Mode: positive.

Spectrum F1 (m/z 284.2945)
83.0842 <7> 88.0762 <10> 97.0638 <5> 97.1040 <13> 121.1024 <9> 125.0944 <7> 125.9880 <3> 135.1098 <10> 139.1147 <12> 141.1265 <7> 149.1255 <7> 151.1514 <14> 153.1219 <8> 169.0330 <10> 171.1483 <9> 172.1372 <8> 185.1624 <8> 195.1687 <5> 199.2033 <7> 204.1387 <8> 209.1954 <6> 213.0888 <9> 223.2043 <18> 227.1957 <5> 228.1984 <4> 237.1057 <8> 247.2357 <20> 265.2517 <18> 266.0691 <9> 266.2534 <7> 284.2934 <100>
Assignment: C18H38NO+; most likely C18H37NO as [M+H]+. No structure assigned. Retention time: 7.7 min.

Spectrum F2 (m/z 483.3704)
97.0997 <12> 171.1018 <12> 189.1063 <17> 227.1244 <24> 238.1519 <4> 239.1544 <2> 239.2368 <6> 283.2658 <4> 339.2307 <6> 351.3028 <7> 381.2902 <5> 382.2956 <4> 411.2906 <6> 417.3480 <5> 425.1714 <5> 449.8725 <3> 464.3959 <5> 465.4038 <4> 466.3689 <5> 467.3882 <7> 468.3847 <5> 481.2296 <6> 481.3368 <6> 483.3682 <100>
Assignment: Best ion formula, uncertain: C28H51O6+. Possibly formed in the source. Retention time: 7.7 min.

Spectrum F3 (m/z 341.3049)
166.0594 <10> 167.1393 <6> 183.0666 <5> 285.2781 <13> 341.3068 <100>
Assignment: Best ion formula, uncertain: C21H41O3+. Retention time: 7.7 min.

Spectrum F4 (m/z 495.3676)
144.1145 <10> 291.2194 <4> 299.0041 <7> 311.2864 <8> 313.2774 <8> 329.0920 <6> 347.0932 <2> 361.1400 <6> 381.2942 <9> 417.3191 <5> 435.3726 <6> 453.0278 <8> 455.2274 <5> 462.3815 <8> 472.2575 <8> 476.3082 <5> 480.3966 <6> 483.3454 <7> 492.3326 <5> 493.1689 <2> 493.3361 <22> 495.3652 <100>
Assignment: The ion is C27H52NaO6+. Another ion of the same compound would help confirm this. Retention time: 7.7 min.

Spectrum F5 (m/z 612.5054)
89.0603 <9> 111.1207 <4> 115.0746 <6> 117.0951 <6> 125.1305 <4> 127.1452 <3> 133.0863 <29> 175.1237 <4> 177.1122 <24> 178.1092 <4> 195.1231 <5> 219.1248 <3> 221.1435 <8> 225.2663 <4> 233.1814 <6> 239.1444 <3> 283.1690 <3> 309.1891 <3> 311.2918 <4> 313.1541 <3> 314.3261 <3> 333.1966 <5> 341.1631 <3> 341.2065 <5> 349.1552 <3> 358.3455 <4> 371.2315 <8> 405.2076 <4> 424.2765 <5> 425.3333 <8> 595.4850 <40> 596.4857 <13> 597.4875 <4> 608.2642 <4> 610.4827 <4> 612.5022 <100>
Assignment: Best ion formula, uncertain: C32H70NO9+. Retention time: 7.8 min.

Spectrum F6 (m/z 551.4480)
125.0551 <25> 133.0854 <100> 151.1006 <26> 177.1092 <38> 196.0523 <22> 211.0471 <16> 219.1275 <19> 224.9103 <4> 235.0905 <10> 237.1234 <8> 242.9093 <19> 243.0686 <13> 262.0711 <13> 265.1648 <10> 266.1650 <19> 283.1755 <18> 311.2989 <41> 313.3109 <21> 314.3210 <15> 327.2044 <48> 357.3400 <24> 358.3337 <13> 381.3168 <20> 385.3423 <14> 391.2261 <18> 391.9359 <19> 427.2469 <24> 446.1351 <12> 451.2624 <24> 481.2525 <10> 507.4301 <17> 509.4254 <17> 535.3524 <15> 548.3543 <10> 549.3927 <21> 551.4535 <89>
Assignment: Best ion formula, uncertain: C30H63O8+. This scan alone may not settle the call. Retention time: 7.8 min.

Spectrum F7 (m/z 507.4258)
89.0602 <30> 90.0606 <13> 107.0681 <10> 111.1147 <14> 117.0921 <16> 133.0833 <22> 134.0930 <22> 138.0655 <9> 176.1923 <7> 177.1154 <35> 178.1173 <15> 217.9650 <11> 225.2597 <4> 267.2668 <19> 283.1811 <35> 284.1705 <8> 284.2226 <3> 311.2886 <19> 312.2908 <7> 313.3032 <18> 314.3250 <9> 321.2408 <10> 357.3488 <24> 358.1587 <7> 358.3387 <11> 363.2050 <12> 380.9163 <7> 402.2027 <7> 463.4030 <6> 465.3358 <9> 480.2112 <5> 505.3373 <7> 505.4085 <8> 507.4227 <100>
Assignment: Best ion formula, uncertain: C28H59O7+. Retention time: 7.8 min.

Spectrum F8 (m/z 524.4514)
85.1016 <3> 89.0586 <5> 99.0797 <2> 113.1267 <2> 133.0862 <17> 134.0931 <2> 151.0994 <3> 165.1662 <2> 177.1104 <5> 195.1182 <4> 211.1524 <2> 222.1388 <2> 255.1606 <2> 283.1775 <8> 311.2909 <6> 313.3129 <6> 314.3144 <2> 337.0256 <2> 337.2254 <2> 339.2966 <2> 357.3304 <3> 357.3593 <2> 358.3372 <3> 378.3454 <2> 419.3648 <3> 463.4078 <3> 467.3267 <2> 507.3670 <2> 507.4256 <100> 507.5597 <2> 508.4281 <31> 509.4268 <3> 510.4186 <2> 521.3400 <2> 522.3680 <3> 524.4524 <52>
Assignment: Tentatively CCCCCCCCCCCCCCCCOCCOCCOCCOCCOCCOCCO or a related isomer (C28H58O7, [M+NH4]+). Likely class: Organooxygen compounds. Retention time: 7.8 min.
Chance of each structure for C28H58O7 [M+NH4]+: 50% CCCCCCCCCCCCCCCCOCCOCCOCCOCCOCCOCCO; 50% none of these
Peak assignments: 507.4256 C28H59O7+ (loss of NH3); 524.4524 C28H62NO7+ (precursor)

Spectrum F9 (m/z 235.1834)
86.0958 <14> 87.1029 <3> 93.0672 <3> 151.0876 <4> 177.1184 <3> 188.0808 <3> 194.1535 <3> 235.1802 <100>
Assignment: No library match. Formula candidates: C11H27N2OS+ (score 0.09, explains 37%). By mass alone: 86.0958 C5H12N+. Possible markers: 86.0958 (leucine or isoleucine immonium). Retention time: 7.8 min.

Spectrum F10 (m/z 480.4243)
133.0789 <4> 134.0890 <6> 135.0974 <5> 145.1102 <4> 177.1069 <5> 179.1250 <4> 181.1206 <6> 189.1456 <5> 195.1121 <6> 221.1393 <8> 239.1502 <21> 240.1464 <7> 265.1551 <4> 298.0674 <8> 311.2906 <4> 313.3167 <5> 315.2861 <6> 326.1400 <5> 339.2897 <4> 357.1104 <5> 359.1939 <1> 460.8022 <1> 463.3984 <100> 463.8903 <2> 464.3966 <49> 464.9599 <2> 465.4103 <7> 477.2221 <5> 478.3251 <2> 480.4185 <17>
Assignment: Best ion formula, uncertain: C26H58NO6+. This scan alone may not settle the call. Retention time: 7.8 min.
Peak assignments: 239.1502 C10H23O6+; 463.3984 C26H55O6+ (loss of NH3); 464.3966 C25H54NO6+ (loss of CH4)

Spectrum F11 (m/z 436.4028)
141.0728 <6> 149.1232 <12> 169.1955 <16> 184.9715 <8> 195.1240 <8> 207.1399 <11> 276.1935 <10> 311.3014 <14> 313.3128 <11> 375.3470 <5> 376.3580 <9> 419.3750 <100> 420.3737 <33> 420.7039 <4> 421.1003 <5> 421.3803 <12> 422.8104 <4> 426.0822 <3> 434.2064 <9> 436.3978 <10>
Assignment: C24H54NO5+; most likely C24H50O5 as [M+NH4]+. No structure assigned. This scan alone may not settle the call. Retention time: 7.9 min.
Chance of each structure for C24H50O5 [M+NH4]+: 40% 2-[2-[2-(2-hexadecoxyethoxy)ethoxy]ethoxy]ethanol, CCCCCCCCCCCCCCCCOCCOCCOCCOCCO; 60% none of these
Peak assignments: 169.1955 C12H25+; 195.1240 C8H19O5+; 375.3470 C22H47O4+ (loss of C2H7NO); 419.3750 C24H51O5+ (loss of NH3); 436.3978 C24H54NO5+ (precursor)

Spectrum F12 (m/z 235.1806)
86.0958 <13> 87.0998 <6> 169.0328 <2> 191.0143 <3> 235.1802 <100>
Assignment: C14H23N2O+; most likely C14H22N2O as [M+H]+. No structure assigned. Retention time: 8.1 min.
Peak assignments: 86.0958 C5H12N+; 235.1802 C14H23N2O+ (precursor)

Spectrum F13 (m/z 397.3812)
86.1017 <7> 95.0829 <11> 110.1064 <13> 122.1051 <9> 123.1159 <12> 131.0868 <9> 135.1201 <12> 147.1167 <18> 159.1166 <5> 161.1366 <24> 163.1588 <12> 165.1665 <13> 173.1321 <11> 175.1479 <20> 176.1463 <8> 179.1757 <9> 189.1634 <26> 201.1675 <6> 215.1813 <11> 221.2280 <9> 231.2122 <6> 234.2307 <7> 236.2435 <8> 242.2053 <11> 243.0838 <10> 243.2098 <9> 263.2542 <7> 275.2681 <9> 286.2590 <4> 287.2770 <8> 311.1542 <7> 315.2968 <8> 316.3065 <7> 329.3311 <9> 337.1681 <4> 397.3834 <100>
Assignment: Best ion formula, uncertain: C29H49+. Retention time: 8.2 min.

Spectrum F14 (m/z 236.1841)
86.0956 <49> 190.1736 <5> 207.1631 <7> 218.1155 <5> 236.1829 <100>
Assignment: C14H23N2O+; most likely C14H22N2O as [M+H]+. No structure assigned. The selected precursor is its M+1 isotope peak. Retention time: 8.2 min.

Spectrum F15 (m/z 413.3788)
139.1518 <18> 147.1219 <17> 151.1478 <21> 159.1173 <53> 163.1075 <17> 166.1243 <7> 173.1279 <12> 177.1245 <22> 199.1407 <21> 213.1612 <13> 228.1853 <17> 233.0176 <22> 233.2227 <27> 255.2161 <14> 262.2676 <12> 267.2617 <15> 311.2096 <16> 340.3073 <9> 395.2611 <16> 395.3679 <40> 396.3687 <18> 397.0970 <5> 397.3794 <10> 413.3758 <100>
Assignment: C29H49O+; most likely C29H48O as [M+H]+. No structure assigned. Retention time: 8.3 min.

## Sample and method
Sample origin: Homo sapiens
MS platform: maXis
Preparation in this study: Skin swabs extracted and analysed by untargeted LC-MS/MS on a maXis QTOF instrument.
Run details: material: skin swab; clinical group: psoriasis
Title: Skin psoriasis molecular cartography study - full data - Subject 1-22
Tags: Skin, Psoriasis
